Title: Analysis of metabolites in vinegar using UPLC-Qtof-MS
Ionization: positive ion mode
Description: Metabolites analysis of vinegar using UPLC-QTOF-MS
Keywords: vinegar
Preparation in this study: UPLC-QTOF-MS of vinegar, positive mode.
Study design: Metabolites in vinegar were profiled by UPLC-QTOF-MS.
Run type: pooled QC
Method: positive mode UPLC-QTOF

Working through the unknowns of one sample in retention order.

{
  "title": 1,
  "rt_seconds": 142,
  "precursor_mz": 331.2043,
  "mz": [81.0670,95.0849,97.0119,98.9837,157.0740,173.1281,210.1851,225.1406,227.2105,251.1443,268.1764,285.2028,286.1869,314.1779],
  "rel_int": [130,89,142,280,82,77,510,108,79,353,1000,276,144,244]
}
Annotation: The ion is C16H31N2O3S+. Class: Carboxylic acids and derivatives. A better scan would help confirm this. Confidence 0.94.
Fragment ions: m/z 314.1779 C16H28NO3S+ (loss of NH3); m/z 251.1443 C15H23OS+ (loss of CH8N2O2); m/z 227.2105 C13H27N2O+; m/z 225.1406 C12H21N2S+; m/z 210.1851 C13H24NO+; m/z 173.1281 C8H17N2O2+; m/z 157.0740 C10H9N2+; m/z 97.0119 C5H5S+; m/z 95.0849 C7H11+

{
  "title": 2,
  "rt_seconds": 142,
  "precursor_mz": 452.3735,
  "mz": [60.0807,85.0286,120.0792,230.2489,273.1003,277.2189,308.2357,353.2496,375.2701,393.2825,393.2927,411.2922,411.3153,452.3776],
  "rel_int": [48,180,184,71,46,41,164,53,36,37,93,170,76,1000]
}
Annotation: By mass alone: 85.0286 C4H5O2+, 60.0807 C3H10N+.

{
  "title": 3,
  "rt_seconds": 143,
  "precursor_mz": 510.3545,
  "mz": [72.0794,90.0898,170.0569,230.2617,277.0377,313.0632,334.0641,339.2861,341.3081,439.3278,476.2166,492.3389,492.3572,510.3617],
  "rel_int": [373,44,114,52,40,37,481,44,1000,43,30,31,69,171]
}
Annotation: C25H53NO7P+; most likely C25H52NO7P as [M+H]+. No structure assigned. Confidence 0.79.
Fragment ions: m/z 339.2861 C21H39O3+; m/z 170.0569 C4H13NO4P+; m/z 90.0898 C4H12NO+; m/z 72.0794 C4H10N+
Ranked candidates for C25H52NO7P [M+H]+: CCCCCCCCCCCCCCCCCC(=O)OCC(O)COP(=O)(O)OCCN(C)C 0.43; CCCCCCCCCCCCCCCCCC(=O)OC(CO)COP(=O)(O)OCCN(C)C 0.15; CCCCCCCCCCCCCCCCOCC(COP(=O)(O)OCCN(C)C)OC(C)=O 0.04; other 0.38

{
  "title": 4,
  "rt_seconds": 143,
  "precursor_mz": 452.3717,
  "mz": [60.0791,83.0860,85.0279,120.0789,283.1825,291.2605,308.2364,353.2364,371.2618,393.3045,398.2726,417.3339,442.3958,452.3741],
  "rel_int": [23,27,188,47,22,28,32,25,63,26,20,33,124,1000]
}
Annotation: Best ion formula, uncertain: C27H50NO4+. Confidence 0.71.
Fragment ions: m/z 452.3741 C27H50NO4+ precursor; m/z 417.3339 C27H45O3+ (loss of H2O + NH3); m/z 120.0789 C8H10N+; m/z 85.0279 C4H5O2+; m/z 83.0860 C6H11+; m/z 60.0791 C3H10N+

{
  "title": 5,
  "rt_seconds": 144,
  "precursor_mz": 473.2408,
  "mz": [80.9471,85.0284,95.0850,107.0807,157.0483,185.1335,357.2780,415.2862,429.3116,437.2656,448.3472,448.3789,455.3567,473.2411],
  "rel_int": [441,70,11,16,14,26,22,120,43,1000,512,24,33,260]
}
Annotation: Losses from the precursor: HCl to 437.2656. By mass alone: 85.0284 C4H5O2+.

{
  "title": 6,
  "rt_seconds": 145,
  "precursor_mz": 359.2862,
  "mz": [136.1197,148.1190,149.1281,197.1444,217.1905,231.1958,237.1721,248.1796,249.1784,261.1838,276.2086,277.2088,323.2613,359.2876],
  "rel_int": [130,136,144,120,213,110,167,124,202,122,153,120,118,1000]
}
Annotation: Unknown.

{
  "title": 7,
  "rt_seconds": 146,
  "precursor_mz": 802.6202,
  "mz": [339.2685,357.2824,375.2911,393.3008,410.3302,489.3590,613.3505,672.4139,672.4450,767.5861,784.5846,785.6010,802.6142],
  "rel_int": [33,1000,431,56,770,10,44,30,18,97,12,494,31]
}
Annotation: Best ion formula, uncertain: C48H84NO8+. Confidence 0.83.
Fragment ions: m/z 802.6142 C48H84NO8+ precursor; m/z 767.5861 C48H79O7+ (loss of H2O + NH3)

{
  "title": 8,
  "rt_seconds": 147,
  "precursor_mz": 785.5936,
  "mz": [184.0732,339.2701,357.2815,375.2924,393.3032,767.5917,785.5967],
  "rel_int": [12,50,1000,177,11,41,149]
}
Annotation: Best ion formula, uncertain: C48H81O8+. A better scan would help confirm this.

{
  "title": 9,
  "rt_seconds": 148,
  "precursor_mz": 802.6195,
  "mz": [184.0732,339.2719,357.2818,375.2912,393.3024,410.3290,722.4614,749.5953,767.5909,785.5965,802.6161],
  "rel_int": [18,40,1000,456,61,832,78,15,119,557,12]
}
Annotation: Best ion formula, uncertain: C48H84NO8+. Confidence 0.83.
Fragment ions: m/z 802.6161 C48H84NO8+ precursor; m/z 785.5965 C48H81O8+ (loss of NH3)

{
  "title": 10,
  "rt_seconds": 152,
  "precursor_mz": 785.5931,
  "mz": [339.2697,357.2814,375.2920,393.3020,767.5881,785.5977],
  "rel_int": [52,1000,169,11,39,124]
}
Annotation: The ion is C48H81O8+.

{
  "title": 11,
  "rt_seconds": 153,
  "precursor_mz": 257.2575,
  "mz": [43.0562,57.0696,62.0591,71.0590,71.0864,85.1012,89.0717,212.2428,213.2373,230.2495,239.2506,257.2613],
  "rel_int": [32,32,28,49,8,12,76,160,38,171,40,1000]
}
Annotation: By mass alone: 89.0717 C3H9N2O+, 85.1012 C6H13+, 71.0590 C3H7N2+, 62.0591 C2H8NO+, 57.0696 C4H9+.

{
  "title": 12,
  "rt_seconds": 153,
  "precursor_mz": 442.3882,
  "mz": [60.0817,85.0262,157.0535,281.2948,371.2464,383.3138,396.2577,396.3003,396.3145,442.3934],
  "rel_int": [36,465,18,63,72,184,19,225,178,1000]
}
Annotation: Losses from the precursor: C3H9N to 383.3138. By mass alone: 60.0817 C3H10N+.

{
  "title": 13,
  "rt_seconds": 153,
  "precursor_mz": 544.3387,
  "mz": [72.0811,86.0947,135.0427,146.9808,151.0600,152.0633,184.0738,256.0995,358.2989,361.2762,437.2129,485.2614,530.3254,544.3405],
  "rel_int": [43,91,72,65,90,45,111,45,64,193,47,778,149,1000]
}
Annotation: Losses from the precursor: C3H9N to 485.2614. By mass alone: 86.0947 C5H12N+, 72.0811 C4H10N+.

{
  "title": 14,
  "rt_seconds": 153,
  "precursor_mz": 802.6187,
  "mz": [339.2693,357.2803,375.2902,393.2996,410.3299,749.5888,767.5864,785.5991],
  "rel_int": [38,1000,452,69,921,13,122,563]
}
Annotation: Best ion formula, uncertain: C48H84NO8+. Confidence 0.83.
Fragment ions: m/z 767.5864 C48H79O7+ (loss of H2O + NH3); m/z 393.2996 C24H41O4+; m/z 357.2803 C24H37O2+

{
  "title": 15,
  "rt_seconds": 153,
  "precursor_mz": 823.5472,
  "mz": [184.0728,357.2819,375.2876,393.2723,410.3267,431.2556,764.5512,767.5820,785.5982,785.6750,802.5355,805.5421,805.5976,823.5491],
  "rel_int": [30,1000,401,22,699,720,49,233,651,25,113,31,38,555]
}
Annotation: Best ion formula, uncertain: C48H80KO8+. Another ion of the same compound would help confirm this. Confidence 0.69.
Fragment ions: m/z 823.5491 C48H80KO8+ precursor; m/z 767.5820 C48H79O7+ (loss of HKO); m/z 375.2876 C24H39O3+
